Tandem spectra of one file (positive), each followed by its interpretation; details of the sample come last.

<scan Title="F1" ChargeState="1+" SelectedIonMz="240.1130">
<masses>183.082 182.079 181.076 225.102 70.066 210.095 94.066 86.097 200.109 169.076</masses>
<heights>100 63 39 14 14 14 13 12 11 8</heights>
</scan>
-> Tentative composition C14H14N3O+. This ion alone may not settle the call. tR 8.0 min.

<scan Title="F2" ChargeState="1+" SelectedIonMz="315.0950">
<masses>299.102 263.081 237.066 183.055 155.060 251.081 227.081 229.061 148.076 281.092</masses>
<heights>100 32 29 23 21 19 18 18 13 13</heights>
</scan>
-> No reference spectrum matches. Formula: undetermined. Fragments with one fitting formula: 148.076 C9H10NO+. tR 8.9 min.

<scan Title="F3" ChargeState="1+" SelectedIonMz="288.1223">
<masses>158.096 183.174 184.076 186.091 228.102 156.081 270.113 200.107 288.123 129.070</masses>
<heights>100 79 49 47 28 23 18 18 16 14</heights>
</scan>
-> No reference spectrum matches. Formula: undetermined. Precursor loses H2O to 270.113, C2H4O2 to 228.102, C5H8O4 to 156.081. Fragments with one fitting formula: 158.096 C11H12N+, 156.081 C11H10N+, 129.070 C10H9+. tR 8.9 min.

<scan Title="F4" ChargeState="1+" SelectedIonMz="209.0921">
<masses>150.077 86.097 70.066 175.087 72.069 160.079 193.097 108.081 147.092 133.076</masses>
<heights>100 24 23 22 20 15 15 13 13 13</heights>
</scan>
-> Tentative composition C10H13N2O3+. tR 7.8 min.

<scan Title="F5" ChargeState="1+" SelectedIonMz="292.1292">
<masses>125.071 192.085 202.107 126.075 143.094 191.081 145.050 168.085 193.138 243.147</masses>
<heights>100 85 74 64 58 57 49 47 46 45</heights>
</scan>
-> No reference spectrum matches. Formula: undetermined. Fragments with one fitting formula: 145.050 C6H9O4+, 125.071 C6H9N2O+. tR 7.5 min.

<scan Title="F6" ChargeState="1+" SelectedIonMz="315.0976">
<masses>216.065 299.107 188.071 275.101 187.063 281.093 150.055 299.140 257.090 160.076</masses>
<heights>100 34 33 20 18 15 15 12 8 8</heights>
<label>"C12H10NO3+ loss of C4H5NO2" "" "C11H10NO2+ loss of C5H5NO3" "" "C11H9NO2+•" "" "C8H8NO2+ loss of C8H7NO3" "" "" "C10H10NO+ loss of C6H5NO4"</label>
</scan>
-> Ion C16H15N2O5+, likely [M+H]+ of C16H14N2O5; structure open. This scan alone may not settle the call. tR 7.8 min.

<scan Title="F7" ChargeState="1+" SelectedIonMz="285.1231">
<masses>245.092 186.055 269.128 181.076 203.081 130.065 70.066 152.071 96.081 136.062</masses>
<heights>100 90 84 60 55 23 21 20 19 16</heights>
<label>"C13H13N2O3+ loss of C3H4" "C11H8NO2+ loss of C5H9NO" "" "C12H9N2+ loss of C4H8O3" "C11H11N2O2+ loss of C5H6O" "C9H8N+ loss of C7H9NO3" "C4H8N+" "C8H10NO2+ loss of C8H7NO" "C6H10N+ loss of C10H7NO3" ""</label>
</scan>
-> Ion C16H17N2O3+, likely [M+H]+ of C16H16N2O3; structure open. This scan alone may not settle the call. tR 7.9 min.

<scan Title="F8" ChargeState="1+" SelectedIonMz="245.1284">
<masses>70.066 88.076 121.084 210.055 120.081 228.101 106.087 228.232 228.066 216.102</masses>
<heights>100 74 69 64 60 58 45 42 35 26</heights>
<label>"C4H8N+ loss of C10H9NO2" "C4H10NO+ loss of C10H7NO" "" "" "C8H10N+ loss of C6H7NO2" "" "C4H12NO2+ loss of C10H5N" "" "" "C13H14NO2+ loss of CH3N"</label>
</scan>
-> [M+H]+ of C14H16N2O2; a weak lead is cyclo(L-Phe-D-Pro), O=C1NC(Cc2ccccc2)C(=O)N2CCCC12 or something close to it. tR 9.0 min.
Chance of each structure for C14H16N2O2 [M+H]+: cyclo(L-Phe-D-Pro), O=C1NC(Cc2ccccc2)C(=O)N2CCCC12: 24% | something else: 76%

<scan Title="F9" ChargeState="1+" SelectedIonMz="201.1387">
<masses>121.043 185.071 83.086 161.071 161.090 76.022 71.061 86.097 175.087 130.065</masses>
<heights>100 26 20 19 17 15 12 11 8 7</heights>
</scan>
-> Tentative composition C13H17N2+. The call may need more than this one scan. Some main peaks are unassigned, so the spectrum may be mixed. tR 8.3 min.

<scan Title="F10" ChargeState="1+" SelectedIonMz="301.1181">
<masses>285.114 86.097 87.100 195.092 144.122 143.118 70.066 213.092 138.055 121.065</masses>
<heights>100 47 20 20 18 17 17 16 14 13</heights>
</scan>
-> Tentative composition C16H17N2O4+. This scan alone may not settle the call. tR 8.0 min.

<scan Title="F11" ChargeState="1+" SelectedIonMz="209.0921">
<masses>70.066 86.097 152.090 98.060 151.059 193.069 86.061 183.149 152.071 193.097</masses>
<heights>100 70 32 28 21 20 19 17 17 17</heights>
<label>"C4H8N+ loss of C6H5NO3" "" "" "C5H8NO+ loss of C5H5NO2" "" "" "C4H8NO+ loss of C6H5NO2" "" "C8H10NO2+ loss of C2H3NO" ""</label>
</scan>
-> Tentative composition C10H13N2O3+. tR 7.5 min.

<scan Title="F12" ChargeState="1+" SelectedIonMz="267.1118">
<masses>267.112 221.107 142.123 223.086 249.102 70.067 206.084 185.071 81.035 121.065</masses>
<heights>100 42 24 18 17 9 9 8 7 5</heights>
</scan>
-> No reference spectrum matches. Candidate ion formulas, none certain: C8H19N4O4S+ (score 0.70, explains 83%). If right, neutral C8H18N4O4S, [M+H]+. Assuming C8H19N4O4S+: assigned ions: 249.102 C8H17N4O3S+, 223.086 C6H15N4O3S+, 221.107 C7H17N4O2S+. Precursor loses H2O to 249.102, CH2O2 to 221.107. tR 9.0 min.

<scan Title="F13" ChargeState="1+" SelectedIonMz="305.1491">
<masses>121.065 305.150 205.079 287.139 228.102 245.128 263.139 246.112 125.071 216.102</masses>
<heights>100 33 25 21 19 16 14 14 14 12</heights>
<label>"C8H9O+ loss of C8H12N2O3" "precursor" "" "C16H19N2O3+ loss of H2O" "C14H14NO2+ loss of C2H7NO2" "C14H17N2O2+ loss of C2H4O2" "C14H19N2O3+ loss of C2H2O" "C14H16NO3+ loss of C2H5NO" "C6H9N2O+ loss of C10H12O3" "C13H14NO2+ loss of C3H7NO2"</label>
</scan>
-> Ion C16H21N2O4+, likely [M+H]+ of C16H20N2O4; structure open. This scan alone may not settle the call. tR 8.6 min.

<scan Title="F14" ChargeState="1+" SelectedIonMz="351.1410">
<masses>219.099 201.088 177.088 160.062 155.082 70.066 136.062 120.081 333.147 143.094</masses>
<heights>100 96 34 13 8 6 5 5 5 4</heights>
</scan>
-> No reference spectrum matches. Candidate ion formulas, none certain: C14H19N6O5+ (score 0.42, explains 84%). Precursor loses C5H8O4 to 219.099. Fragments with one fitting formula: 160.062 C7H6N5+, 155.082 C7H11N2O2+, 136.062 C5H6N5+. tR 7.5 min.

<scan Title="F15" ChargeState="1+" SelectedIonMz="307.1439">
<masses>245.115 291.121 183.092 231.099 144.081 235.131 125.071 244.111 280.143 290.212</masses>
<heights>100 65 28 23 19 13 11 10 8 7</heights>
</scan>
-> Composition C19H19N2O2+; not identified further. This scan alone may not settle the call. Some main peaks are unassigned, so the spectrum may be mixed. tR 9.0 min.

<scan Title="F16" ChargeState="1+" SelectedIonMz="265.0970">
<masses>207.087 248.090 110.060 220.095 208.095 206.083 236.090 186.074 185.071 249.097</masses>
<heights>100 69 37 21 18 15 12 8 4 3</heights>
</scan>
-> Composition C16H13N2O2+; not identified further. This scan alone may not settle the call. Some main peaks are unassigned, so the spectrum may be mixed. tR 8.4 min.

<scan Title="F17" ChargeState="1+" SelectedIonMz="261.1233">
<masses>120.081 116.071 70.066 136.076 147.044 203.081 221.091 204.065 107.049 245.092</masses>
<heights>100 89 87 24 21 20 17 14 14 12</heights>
<label>"C8H10N+ loss of C6H7NO3" "C5H10NO2+ loss of C9H7NO" "C4H8N+ loss of C10H9NO3" "C8H10NO+ loss of C6H7NO2" "C9H7O2+ loss of C5H10N2O" "C11H11N2O2+ loss of C3H6O" "" "C11H10NO3+ loss of C3H7N" "C7H7O+ loss of C7H10N2O2" "C13H13N2O3+ loss of CH4"</label>
</scan>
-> [M+H]+ of C14H16N2O3; a weak lead is cyclo(tyrosyl-prolyl), O=C1NC(Cc2ccc(O)cc2)C(=O)N2CCCC12 or something close to it. tR 8.0 min.
Chance of each structure for C14H16N2O3 [M+H]+: cyclo(tyrosyl-prolyl), O=C1NC(Cc2ccc(O)cc2)C(=O)N2CCCC12: 68% | cyclo(-L-Phe-D-6-Hyp), O=C1C(Cc2ccccc2)N=C(O)C2(O)CCCN12: 8% | 3S-hydroxylcyclo(S-Pro-S-Phe), O=C1NC(Cc2ccccc2)C(=O)N2C(O)CCC12: 7% | cyclo(Phe-4-Hyp), O=C1C(Cc2ccccc2)N=C(O)C2CC(O)CN12: 4% | something else: 13%

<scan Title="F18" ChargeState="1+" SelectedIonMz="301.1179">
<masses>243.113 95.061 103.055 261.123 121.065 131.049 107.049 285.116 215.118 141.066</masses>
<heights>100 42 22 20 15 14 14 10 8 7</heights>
<label>"C14H15N2O2+ loss of C2H2O2" "C5H7N2+" "C8H7+ loss of C8H10N2O4" "" "C8H9O+ loss of C8H8N2O3" "C9H7O+ loss of C7H10N2O3" "C7H7O+ loss of C9H10N2O3" "" "C13H15N2O+ loss of C3H2O3" "C6H9N2O2+ loss of C10H8O2"</label>
</scan>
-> [M+H]+ of C16H16N2O4; best candidate, uncertain: 3,4,5-trihydroxy-1-(9H-pyrido[3,4-b]indol-1-yl)pentan-1-one, O=C(CC(O)C(O)CO)c1nccc2c1[nH]c1ccccc12. This scan alone may not settle the call. tR 8.3 min.
Chance of each structure for C16H16N2O4 [M+H]+: 3,4,5-trihydroxy-1-(9H-pyrido[3,4-b]indol-1-yl)pentan-1-one, O=C(CC(O)C(O)CO)c1nccc2c1[nH]c1ccccc12: 57% | 3,4,5-trihydroxy-2-(9H-pyrido[3,4-b]indol-1-yl)pentanal, O=CC(c1nccc2c1[nH]c1ccccc12)C(O)C(O)CO: 3% | something else: 40%

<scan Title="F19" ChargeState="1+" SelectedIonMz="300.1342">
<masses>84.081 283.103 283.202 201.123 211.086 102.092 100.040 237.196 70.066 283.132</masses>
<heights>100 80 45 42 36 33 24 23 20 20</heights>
<label>"C5H10N+" "" "" "" "C13H11N2O+ loss of C3H7NO2" "C5H12NO+ loss of C11H6N2O2" "C4H6NO2+" "" "C4H8N+" "C16H17N3O2+•"</label>
</scan>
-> Tentative composition C16H18N3O3+. This ion alone may not settle the call. tR 8.5 min.

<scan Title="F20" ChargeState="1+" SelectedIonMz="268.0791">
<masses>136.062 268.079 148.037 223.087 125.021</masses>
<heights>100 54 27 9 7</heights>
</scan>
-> Tentative composition C10H15NNaO6+. This ion alone may not settle the call. tR 7.5 min.

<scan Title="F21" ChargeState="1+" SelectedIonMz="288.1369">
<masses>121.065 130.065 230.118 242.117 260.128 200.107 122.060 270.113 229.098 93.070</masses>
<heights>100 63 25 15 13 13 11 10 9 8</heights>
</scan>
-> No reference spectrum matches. Formula: undetermined. Fragments with one fitting formula: 130.065 C9H8N+, 122.060 C7H8NO+, 121.065 C8H9O+, 93.070 C7H9+. Commonly read as 130.065 (indole methylene), though other structures fit. tR 8.4 min.

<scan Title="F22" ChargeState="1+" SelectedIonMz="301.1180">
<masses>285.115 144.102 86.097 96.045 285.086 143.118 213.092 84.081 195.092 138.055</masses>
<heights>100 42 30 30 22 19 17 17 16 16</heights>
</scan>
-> Tentative composition C16H17N2O4+. This scan alone may not settle the call. tR 8.1 min.

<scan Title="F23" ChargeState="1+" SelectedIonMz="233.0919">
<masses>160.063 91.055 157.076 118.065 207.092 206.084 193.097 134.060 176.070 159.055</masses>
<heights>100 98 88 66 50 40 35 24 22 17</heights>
<label>"C9H8N2O+•" "C7H7+ loss of C5H6N2O3" "C10H9N2+ loss of C2H4O3" "C8H8N+ loss of C4H5NO3" "" "" "" "C8H8NO+ loss of C4H5NO2" "C10H10NO2+ loss of C2H3NO" "C9H7N2O+ loss of C3H6O2"</label>
</scan>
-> Ion C12H13N2O3+, likely [M+H]+ of C12H12N2O3; structure open. tR 8.5 min.

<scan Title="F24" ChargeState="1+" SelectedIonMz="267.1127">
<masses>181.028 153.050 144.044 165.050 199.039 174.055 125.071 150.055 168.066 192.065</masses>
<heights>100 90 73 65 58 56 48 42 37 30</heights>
<label>"" "" "C9H6NO+ loss of C7H9NO" "" "" "C10H8NO2+ loss of C6H7N" "C6H9N2O+ loss of C10H6O" "C8H8NO2+ loss of C8H7N" "" ""</label>
</scan>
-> Ion C16H15N2O2+, likely [M+H]+ of C16H14N2O2; structure open. This scan alone may not settle the call. tR 8.3 min.
Chance of each structure for C16H14N2O2 [M+H]+: O=CCCCC(=O)c1nccc2c1[nH]c1ccccc12 (in silico): 10% | CC(=O)CCC(=O)c1nccc2c1[nH]c1ccccc12 (in silico): 5% | something else: 85%

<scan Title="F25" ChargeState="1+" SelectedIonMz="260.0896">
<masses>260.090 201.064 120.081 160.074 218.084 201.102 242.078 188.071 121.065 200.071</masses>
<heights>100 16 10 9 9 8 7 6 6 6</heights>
<label>"precursor" "" "C8H10N+ loss of C4H5NaO4" "C8H11NNaO+ loss of C4H4O3" "" "" "C12H13NNaO3+ loss of H2O" "C11H10NO2+ loss of CH5NaO2" "C8H9O+ loss of C4H6NNaO3" "C12H10NO2+ loss of H5NaO2"</label>
</scan>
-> Ion C12H15NNaO4+, likely [M+Na]+ of C12H15NO4; structure open. tR 8.3 min.
Chance of each structure for C12H15NO4 [M+Na]+: 4-[2-(4-hydroxyphenyl)ethylamino]-4-oxobutanoic acid, O=C(O)CCC(=O)NCCc1ccc(O)cc1: 10% | something else: 90%

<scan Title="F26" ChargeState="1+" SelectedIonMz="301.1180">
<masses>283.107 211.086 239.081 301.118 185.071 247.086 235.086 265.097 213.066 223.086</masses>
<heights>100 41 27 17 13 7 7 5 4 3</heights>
<label>"C16H15N2O3+ loss of H2O" "C13H11N2O+ loss of C3H6O3" "C14H11N2O2+ loss of C2H6O2" "precursor" "C11H9N2O+ loss of C5H8O3" "C16H11N2O+ loss of 3 H2O" "C15H11N2O+ loss of CH6O3" "C16H13N2O2+ loss of 2 H2O" "" ""</label>
</scan>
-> [M+H]+ of C16H16N2O4; best candidate, uncertain: 3,4,5-trihydroxy-1-(9H-pyrido[3,4-b]indol-1-yl)pentan-1-one, O=C(CC(O)C(O)CO)c1nccc2c1[nH]c1ccccc12. Likely class: Harmala alkaloids. tR 7.8 min.
Chance of each structure for C16H16N2O4 [M+H]+: 3,4,5-trihydroxy-1-(9H-pyrido[3,4-b]indol-1-yl)pentan-1-one, O=C(CC(O)C(O)CO)c1nccc2c1[nH]c1ccccc12: 64% | 3,4,5-trihydroxy-2-(9H-pyrido[3,4-b]indol-1-yl)pentanal, O=CC(c1nccc2c1[nH]c1ccccc12)C(O)C(O)CO: 3% | something else: 33%

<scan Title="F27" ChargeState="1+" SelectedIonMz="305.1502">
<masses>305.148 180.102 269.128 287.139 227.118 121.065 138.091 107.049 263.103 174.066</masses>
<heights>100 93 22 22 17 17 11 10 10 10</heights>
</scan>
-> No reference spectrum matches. Candidate ion formulas, none certain: C16H21N2O4+ (score 0.63, explains 77%). If right, neutral C16H20N2O4, [M+H]+. Assuming C16H21N2O4+: main product ions: 287.139 C16H19N2O3+, 269.128 C16H17N2O2+, 263.103 C13H15N2O4+, 227.118 C14H15N2O+, 180.102 C10H14NO2+, 138.091 C8H12NO+, 121.065 C8H9O+, 107.049 C7H7O+. Precursor loses C3H6 to 263.103. tR 8.4 min.

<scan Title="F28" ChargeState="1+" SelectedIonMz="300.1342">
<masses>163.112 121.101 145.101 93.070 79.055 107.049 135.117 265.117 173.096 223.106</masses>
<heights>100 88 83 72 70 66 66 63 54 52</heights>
<label>"C11H15O+ loss of C5H3N3O2" "C9H13+ loss of C7H5N3O3" "C11H13+ loss of C5H5N3O3" "C7H9+" "C6H7+" "C7H7O+ loss of C9H11N3O2" "C10H15+ loss of C6H3N3O3" "" "C12H13O+ loss of C4H5N3O2" ""</label>
</scan>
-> Ion C16H18N3O3+, likely [M+H]+ of C16H17N3O3; structure open. This scan alone may not settle the call. tR 8.8 min.

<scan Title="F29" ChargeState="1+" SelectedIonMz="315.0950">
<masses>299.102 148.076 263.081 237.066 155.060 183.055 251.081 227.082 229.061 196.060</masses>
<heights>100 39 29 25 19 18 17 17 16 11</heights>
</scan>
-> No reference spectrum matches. Formula: undetermined. Fragments with one fitting formula: 148.076 C9H10NO+. tR 8.9 min.

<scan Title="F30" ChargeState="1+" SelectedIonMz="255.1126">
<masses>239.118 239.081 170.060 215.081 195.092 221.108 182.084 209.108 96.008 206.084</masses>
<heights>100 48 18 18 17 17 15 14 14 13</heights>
<label>"" "C14H11N2O2+ loss of CH4" "C11H8NO+ loss of C4H7NO" "C12H11N2O2+ loss of C3H4" "C13H11N2+ loss of C2H4O2" "" "C12H10N2+•" "C14H13N2+ loss of CH2O2" "C4H2NO2+ loss of C11H13N" "C14H10N2+•"</label>
</scan>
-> Tentative composition C15H15N2O2+. tR 8.0 min.

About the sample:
Instrument: Q Exactive
Run details: medium: YMS; run type: medium control; extract: methanol
Project: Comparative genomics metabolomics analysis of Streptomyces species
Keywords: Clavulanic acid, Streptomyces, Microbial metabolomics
